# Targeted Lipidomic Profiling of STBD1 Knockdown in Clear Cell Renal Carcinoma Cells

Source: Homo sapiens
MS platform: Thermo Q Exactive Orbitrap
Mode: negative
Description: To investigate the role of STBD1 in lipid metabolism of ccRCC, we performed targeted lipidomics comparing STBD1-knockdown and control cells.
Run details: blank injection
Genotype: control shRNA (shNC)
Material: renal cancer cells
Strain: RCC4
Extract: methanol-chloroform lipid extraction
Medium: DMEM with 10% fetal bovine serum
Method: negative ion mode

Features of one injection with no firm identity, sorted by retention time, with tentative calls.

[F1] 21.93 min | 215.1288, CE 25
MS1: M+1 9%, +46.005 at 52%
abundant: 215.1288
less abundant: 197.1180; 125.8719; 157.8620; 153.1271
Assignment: C11H19O4-; most likely C11H20O4 as [M-H]-. No structure assigned.

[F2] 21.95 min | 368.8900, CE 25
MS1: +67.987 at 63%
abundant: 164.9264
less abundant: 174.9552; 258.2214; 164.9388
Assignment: Reads as inorganic or metal-containing ion.

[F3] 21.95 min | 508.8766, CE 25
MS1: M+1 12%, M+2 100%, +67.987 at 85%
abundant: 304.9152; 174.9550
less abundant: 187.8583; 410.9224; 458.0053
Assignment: Reads as inorganic or metal-containing ion.

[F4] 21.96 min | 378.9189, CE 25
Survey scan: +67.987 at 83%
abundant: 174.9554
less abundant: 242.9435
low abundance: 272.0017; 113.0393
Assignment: Reads as inorganic or metal-containing ion.

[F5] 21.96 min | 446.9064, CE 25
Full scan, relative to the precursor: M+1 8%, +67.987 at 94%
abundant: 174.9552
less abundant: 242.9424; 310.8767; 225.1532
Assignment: Reads as inorganic or metal-containing ion.

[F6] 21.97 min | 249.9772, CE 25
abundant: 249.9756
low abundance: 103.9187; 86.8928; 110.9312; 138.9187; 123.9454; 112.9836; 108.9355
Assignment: Reads as inorganic or metal-containing ion.

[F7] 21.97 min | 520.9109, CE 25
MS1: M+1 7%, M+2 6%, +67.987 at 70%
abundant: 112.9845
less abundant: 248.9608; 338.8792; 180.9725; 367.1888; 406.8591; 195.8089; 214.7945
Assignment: Reads as inorganic or metal-containing ion.

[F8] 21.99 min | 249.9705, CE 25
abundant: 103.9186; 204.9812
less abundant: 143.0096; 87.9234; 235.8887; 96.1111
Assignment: Reads as inorganic or metal-containing ion. The spectrum may be mixed.

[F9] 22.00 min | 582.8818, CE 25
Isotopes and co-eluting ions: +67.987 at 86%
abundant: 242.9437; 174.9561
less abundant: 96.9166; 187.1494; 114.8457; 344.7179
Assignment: Reads as inorganic or metal-containing ion.

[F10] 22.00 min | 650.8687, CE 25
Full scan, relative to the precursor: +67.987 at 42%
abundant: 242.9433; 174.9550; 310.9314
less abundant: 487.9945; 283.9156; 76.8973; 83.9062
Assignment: Reads as inorganic or metal-containing ion. This scan alone may not settle the call.

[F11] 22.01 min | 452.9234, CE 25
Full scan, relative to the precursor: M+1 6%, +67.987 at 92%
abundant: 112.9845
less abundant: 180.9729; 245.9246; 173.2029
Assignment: Reads as inorganic or metal-containing ion.

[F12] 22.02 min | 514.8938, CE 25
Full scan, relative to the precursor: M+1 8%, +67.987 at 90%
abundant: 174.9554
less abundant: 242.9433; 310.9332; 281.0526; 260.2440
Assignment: Reads as inorganic or metal-containing ion.

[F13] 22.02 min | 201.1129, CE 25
abundant: 201.1129 [C10H17O4- (precursor)]
less abundant: 139.1118 [C9H15O-]; 183.1020 [C10H15O3-]; 157.0857
Assignment: Best ion formula, uncertain: C10H17O4-. The spectrum may be mixed.

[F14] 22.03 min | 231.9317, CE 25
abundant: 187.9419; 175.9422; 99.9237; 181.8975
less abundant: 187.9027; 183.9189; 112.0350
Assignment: Reads as inorganic or metal-containing ion.

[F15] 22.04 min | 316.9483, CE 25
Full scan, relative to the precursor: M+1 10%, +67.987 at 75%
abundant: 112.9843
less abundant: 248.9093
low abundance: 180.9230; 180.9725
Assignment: Reads as inorganic or metal-containing ion.
